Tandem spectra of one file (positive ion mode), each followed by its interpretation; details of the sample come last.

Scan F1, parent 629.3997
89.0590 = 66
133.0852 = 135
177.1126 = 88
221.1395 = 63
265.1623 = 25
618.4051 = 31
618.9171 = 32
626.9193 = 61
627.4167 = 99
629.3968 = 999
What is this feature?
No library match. Formula: undetermined. Small ions: 89.0590 C4H9O2+. tR 371 s.

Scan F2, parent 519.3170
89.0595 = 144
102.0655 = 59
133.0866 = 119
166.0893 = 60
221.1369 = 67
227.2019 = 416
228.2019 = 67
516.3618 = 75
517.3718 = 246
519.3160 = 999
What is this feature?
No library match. Formula: undetermined. Small ions: 102.0655 C3H8N3O+, 89.0595 C4H9O2+. tR 363 s.

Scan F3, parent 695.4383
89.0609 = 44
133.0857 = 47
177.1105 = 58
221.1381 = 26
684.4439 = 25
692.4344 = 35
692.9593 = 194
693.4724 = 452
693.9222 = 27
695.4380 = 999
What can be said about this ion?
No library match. Formula: undetermined. tR 371 s.

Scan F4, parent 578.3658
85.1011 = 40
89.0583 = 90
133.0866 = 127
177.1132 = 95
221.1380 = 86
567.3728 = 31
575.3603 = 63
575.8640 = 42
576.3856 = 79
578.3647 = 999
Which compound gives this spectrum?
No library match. Formula: undetermined. Small ions: 85.1011 C6H13+. tR 362 s.

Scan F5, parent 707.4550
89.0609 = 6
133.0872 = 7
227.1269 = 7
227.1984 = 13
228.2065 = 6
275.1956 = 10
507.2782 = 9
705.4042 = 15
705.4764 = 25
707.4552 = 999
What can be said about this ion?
Best ion formula, uncertain: C34H68NaO13+. This scan alone may not settle the call. tR 367 s.

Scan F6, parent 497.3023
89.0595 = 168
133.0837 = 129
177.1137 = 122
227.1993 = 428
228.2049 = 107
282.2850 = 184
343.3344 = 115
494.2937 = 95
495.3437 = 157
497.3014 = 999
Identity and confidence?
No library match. Formula: undetermined. Small ions: 89.0595 C4H9O2+. tR 363 s.

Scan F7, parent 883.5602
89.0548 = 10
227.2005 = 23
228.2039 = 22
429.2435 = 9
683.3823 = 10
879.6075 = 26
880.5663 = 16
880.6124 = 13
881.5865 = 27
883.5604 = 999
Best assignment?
Best ion formula, uncertain: C42H84NaO17+. This ion alone may not settle the call. tR 364 s.

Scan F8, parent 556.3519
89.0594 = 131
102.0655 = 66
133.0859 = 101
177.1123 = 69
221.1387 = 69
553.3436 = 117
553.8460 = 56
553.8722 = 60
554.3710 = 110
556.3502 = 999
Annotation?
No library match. Formula: undetermined. Small ions: 102.0655 C3H8N3O+, 89.0594 C4H9O2+. tR 361 s.

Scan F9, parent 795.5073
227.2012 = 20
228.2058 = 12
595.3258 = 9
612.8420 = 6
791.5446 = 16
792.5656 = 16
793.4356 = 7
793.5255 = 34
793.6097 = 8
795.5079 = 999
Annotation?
Ion formula C38H76NaO15+; adduct and structure open. This ion alone may not settle the call. tR 366 s.

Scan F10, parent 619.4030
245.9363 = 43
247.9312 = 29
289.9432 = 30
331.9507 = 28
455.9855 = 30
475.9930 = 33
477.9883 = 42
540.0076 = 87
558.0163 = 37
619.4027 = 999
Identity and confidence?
Best ion formula, uncertain: C30H60NaO11+. This scan alone may not settle the call. tR 366 s.

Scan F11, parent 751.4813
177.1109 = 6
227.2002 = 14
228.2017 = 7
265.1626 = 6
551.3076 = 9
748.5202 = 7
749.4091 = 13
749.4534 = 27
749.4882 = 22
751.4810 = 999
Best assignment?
Best ion formula, uncertain: C36H72NaO14+. This scan alone may not settle the call. tR 365 s.

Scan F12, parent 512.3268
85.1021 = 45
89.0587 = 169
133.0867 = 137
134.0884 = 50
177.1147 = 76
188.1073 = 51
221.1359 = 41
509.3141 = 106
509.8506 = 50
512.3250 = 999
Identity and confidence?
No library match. Formula: undetermined. tR 361 s.

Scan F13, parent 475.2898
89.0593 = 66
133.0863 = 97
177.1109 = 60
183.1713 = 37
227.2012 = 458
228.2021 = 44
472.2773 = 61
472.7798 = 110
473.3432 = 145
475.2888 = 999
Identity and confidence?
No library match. Formula: undetermined. Small ions: 89.0593 C4H9O2+. tR 363 s.

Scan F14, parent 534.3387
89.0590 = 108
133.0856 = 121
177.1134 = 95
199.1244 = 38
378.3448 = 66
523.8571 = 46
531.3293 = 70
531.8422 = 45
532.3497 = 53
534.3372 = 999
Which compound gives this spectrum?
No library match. Formula: undetermined. Small ions: 89.0590 C4H9O2+. tR 361 s.

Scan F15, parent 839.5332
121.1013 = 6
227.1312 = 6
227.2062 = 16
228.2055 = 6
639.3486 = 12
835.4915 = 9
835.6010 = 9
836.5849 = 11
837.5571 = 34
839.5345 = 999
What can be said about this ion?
Best ion formula, uncertain: C40H80NaO16+. This ion alone may not settle the call. tR 365 s.
